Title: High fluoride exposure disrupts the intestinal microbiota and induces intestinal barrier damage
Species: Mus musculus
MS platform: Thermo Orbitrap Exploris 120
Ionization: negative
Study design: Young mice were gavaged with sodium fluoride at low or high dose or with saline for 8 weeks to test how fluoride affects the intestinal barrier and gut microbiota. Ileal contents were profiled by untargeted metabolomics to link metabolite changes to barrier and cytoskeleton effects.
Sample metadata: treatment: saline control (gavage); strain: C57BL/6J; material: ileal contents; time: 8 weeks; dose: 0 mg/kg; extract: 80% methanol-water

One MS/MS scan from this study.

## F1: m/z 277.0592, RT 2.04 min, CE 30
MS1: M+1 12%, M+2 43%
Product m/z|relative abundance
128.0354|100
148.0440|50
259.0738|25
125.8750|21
[M+Cl]- of C10H14N2O5, probably Thymidine, Cc1cn(C2CC(O)C(CO)O2)c(=O)[nH]c1=O. A better scan would help confirm this.
Peak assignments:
128.0354 C5H6NO3- (loss of C5H8ClNO2)
Candidates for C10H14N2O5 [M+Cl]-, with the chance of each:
81% Thymidine, Cc1cn(C2CC(O)C(CO)O2)c(=O)[nH]c1=O
19% something else
